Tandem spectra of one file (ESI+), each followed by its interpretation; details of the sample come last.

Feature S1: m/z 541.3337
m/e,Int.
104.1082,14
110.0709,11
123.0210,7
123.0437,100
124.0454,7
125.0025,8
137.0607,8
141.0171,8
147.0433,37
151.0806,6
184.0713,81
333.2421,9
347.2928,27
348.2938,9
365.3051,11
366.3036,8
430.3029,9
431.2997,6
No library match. No formula scored well. Mass differences fit C6H8O6 to 365.3051. Low-mass fragments fit 137.0607 C8H9O2+. Retention 6.5 min.

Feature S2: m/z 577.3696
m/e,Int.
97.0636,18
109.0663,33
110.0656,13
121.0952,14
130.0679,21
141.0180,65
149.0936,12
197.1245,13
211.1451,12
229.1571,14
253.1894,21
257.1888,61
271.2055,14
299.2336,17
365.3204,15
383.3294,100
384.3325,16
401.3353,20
Tentative composition C33H53O8+. Likely class: Steroids and steroid derivatives. Confidence 0.90. Retention 6.5 min.
Peaks: 97.0636 C6H9O+ | 141.0180 C6H5O4+ | 229.1571 C16H21O+ | 257.1888 C18H25O+ | 271.2055 C19H27O+ | 365.3204 C27H41+ | 383.3294 C27H43O+

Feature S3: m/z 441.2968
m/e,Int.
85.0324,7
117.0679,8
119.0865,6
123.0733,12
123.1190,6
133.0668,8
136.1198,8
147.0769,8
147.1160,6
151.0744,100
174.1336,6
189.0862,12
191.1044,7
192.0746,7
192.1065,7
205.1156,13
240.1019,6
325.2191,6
Tentative composition C28H41O4+. Confidence 0.59. Retention 6.6 min.
Peaks: 119.0865 C9H11+ | 147.1160 C11H15+ | 151.0744 C9H11O2+

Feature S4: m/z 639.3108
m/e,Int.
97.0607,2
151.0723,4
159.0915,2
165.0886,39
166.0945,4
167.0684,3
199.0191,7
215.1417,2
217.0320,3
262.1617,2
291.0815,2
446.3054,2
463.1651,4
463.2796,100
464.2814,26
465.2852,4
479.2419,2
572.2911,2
Tentative composition C34H48NaO10+. Confidence 0.60. Retention 6.6 min.
Peaks: 151.0723 C7H12NaO2+ | 165.0886 C8H14NaO2+ | 463.2796 C28H40NaO4+

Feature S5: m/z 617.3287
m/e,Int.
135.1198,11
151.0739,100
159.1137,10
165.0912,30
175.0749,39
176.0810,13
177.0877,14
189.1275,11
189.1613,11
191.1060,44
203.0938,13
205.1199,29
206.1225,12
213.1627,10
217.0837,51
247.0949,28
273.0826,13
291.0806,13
Tentative composition C34H49O10+. This ion alone may not settle the call. Retention 6.6 min.

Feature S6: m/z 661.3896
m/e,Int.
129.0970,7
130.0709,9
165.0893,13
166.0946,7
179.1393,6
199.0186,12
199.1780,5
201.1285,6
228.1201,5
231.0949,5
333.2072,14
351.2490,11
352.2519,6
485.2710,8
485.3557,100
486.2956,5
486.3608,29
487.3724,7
Tentative composition C35H58NaO10+. Retention 6.6 min.

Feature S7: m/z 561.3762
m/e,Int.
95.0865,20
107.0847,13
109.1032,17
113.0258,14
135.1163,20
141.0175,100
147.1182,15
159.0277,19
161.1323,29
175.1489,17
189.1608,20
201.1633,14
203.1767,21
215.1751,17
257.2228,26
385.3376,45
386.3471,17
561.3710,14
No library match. No formula scored well. Low-mass fragments fit 161.1323 C12H17+, 135.1163 C10H15+, 95.0865 C7H11+. Retention 6.7 min.

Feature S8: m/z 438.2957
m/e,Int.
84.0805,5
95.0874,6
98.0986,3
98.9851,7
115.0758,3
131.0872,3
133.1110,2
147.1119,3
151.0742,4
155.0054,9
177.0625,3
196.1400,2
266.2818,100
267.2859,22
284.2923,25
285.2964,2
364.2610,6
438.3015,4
Composition C21H45NO6P+; not identified further. A better scan would help confirm this. Retention 6.8 min.

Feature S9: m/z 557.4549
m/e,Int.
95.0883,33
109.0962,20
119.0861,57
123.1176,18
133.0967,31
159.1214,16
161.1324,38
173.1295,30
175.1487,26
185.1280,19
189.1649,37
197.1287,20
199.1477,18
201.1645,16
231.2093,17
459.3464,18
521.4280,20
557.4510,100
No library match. No formula scored well. Low-mass fragments fit 161.1324 C12H17+, 133.0967 C5H13N2O2+, 123.1176 C9H15+, 119.0861 C9H11+. Retention 6.8 min.

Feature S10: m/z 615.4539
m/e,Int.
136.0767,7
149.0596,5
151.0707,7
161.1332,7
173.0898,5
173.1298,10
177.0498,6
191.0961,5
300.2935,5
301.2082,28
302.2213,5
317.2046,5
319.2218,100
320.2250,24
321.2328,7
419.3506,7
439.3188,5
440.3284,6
Composition C36H64NaO6+; not identified further. A better scan would help confirm this. Confidence 0.92. Retention 6.8 min.
Peaks: 149.0596 C9H9O2+ | 161.1332 C12H17+ | 319.2218 C18H32NaO3+ | 439.3188 C27H44NaO3+

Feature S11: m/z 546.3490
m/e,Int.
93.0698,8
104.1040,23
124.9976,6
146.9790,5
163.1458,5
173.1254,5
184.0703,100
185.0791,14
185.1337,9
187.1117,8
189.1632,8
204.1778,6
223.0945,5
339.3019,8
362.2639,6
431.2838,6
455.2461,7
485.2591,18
Tentative composition C28H53NO7P+. A better scan would help confirm this. Retention 6.8 min.

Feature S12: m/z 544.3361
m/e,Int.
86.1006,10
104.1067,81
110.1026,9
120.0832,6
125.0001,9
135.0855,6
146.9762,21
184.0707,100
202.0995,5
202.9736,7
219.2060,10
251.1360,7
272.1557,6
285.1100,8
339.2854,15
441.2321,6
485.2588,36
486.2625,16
Composition C28H51NO7P+; not identified further. A better scan would help confirm this. Retention 6.8 min.

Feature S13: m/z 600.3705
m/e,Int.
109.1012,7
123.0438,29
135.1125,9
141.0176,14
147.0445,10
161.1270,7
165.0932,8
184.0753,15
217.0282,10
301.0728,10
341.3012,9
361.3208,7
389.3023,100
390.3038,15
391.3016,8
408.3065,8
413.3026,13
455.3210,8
Tentative composition C31H54NO10+. This ion alone may not settle the call. Confidence 0.87. Retention 6.9 min.
Peaks: 109.1012 C8H13+ | 123.0438 C7H7O2+ | 141.0176 C6H5O4+ | 147.0445 C9H7O2+ | 184.0753 C12H10NO+ | 389.3023 C25H41O3+ | 391.3016 C28H39O+ | 455.3210 C22H47O9+

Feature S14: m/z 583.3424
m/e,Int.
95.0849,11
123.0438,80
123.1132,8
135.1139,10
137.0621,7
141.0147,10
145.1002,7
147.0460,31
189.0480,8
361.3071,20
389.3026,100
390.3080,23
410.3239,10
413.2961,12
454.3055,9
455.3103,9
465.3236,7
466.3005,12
Ion C31H51O10+, likely [M+H]+ of C31H50O10; structure open. A better scan would help confirm this. Confidence 0.87. Retention 6.9 min.
Peaks: 95.0849 C7H11+ | 123.0438 C7H7O2+ | 145.1002 C11H13+ | 361.3071 C24H41O2+ | 389.3026 C25H41O3+ | 465.3236 C27H45O6+

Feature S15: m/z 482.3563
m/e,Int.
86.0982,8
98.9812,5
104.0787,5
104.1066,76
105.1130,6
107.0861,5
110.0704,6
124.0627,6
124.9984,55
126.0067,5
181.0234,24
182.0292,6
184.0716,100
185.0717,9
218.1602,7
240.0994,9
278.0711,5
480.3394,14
Composition C24H53NO6P+; not identified further. A better scan would help confirm this. Retention 6.9 min.

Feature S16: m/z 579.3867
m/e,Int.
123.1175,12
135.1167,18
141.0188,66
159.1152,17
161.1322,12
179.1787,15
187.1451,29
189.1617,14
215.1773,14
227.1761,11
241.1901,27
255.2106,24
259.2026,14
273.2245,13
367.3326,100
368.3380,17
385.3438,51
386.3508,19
Composition C33H55O8+; not identified further. Retention 6.9 min.

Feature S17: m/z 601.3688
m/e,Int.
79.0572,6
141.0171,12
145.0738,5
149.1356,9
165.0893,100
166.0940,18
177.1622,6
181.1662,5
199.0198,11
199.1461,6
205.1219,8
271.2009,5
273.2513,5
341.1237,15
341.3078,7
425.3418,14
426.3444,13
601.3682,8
Tentative composition C33H54NaO8+. This ion alone may not settle the call. Confidence 0.70. Retention 6.9 min.
Peaks: 141.0171 C6H5O4+ | 165.0893 C8H14NaO2+ | 199.0198 C6H8NaO6+ | 205.1219 C13H17O2+ | 271.2009 C17H28NaO+ | 341.1237 C16H21O8+ | 425.3418 C29H45O2+ | 426.3444 C27H47NaO2+• | 601.3682 C33H54NaO8+ precursor

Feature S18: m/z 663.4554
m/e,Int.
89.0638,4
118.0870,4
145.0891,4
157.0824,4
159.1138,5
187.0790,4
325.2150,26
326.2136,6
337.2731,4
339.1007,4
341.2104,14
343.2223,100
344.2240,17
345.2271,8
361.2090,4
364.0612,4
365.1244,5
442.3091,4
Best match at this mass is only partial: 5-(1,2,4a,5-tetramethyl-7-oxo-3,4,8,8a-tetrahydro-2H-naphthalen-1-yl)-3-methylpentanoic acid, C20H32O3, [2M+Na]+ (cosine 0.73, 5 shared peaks). No formula scored well. Retention 7.0 min.

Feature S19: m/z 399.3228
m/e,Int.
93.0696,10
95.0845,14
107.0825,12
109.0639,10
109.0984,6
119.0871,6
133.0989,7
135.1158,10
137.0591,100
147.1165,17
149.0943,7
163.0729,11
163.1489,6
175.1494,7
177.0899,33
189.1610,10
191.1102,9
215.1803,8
Tentative composition C27H43O2+. A better scan would help confirm this. Confidence 0.76. Retention 7.1 min.
Peaks: 93.0696 C7H9+ | 95.0845 C7H11+ | 109.0639 C7H9O+ | 135.1158 C10H15+ | 137.0591 C8H9O2+ | 147.1165 C11H15+ | 163.1489 C12H19+ | 177.0899 C11H13O2+ | 215.1803 C16H23+

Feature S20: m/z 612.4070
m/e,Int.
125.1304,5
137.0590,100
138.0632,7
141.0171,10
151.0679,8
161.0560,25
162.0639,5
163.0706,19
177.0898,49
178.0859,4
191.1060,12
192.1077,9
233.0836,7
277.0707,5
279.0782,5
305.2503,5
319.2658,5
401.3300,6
Ion C33H58NO9+, likely [M+NH4]+ of C33H54O9; structure open. Likely class: Prenol lipids. A better scan would help confirm this. Confidence 0.87. Retention 7.1 min.
Peaks: 137.0590 C8H9O2+ | 141.0171 C6H5O4+ | 177.0898 C11H13O2+ | 178.0859 C10H12NO2+ | 191.1060 C12H15O2+ | 277.0707 C14H13O6+

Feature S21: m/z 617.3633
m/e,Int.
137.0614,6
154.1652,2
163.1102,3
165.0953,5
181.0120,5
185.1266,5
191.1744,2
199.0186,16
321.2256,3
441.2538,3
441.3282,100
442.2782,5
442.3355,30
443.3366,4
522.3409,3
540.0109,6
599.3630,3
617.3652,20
Tentative composition C33H54NaO9+. A better scan would help confirm this. Much of the strong signal is not assigned to this ion. Retention 7.1 min.

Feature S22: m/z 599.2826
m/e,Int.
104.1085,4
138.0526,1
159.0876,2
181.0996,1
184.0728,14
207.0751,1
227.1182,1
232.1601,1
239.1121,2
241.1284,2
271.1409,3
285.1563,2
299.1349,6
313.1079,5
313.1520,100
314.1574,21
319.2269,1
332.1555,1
Tentatively C=CC1=C(C)C(=Cc2[nH]c(Cc3[nH]c(C=C4NC(=O)C(C=C)=C4C)c(C)c3CCC(=O)OC)c(CCC(=O)O)c2C)NC1=O or a related isomer (C34H38N4O6, [M+H]+). Likely class: Tetrapyrroles and derivatives. Confidence 0.51. Retention 7.2 min.
Peaks: 299.1349 C12H19N4O5+
Chance of each structure for C34H38N4O6 [M+H]+: C=CC1=C(C)C(=Cc2[nH]c(Cc3[nH]c(C=C4NC(=O)C(C)=C4C=C)c(C)c3CCC(=O)O)c(CCC(=O)OC)c2C)NC1=O, p=0.21 | C=CC1=C(C)C(=Cc2[nH]c(Cc3[nH]c(C=C4NC(=O)C(C)=C4C=C)c(C)c3CCC(=O)OC)c(CCC(=O)O)c2C)NC1=O, p=0.07 | C=CC1=C(C)C(=O)NC1=Cc1[nH]c(Cc2[nH]c(C=C3NC(=O)C(C)=C3C=C)c(C)c2CCC(=O)OC)c(CCC(=O)O)c1C, p=0.07 | COc1cc(-c2ccc(N(C)CCN(C)c3ccc(-c4cc(OC)c(C(C)=O)c(OC)c4)nc3)cn2)cc(OC)c1C(C)=O, p=0.06 | C=CC1=C(C)C(=Cc2[nH]c(Cc3[nH]c(C=C4NC(=O)C(C=C)=C4C)c(C)c3CCC(=O)OC)c(CCC(=O)O)c2C)NC1=O, p=0.04 | other, p=0.55

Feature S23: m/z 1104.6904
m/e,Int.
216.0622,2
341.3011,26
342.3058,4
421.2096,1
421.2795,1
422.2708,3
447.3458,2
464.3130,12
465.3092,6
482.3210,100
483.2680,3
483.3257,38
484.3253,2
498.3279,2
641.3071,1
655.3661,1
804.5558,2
Tentatively the lipid LPC 20:4 (C28H50NO7P, [2M+NH4]+). This ion alone may not settle the call. Confidence 0.70. Retention 7.2 min.

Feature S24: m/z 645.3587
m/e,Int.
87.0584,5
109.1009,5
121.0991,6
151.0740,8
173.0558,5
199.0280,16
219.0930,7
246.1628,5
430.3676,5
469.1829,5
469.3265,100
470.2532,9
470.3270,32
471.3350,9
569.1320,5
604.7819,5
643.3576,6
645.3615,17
Tentative composition C34H54NaO10+. A better scan would help confirm this. Confidence 0.84. Retention 7.2 min.
Peaks: 109.1009 C8H13+ | 151.0740 C9H11O2+ | 469.3265 C28H46NaO4+

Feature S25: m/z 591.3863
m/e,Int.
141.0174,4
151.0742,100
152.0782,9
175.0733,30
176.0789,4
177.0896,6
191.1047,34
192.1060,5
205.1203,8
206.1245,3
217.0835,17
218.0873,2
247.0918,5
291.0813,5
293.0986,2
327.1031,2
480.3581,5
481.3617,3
Tentative composition C34H55O8+. A better scan would help confirm this. Confidence 0.69. Retention 7.3 min.
Peaks: 141.0174 C6H5O4+ | 151.0742 C9H11O2+ | 177.0896 C11H13O2+

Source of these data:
Organism or sample type: Mus musculus
MS platform: maXis
Health: healthy
Treatment: gavage of Taurocholic acid
Material: ileum
Extract: methanol-water (7:3)
Background: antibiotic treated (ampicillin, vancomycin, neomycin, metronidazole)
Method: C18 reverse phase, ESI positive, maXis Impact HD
Data set: Antibiotic Mice All Tissue
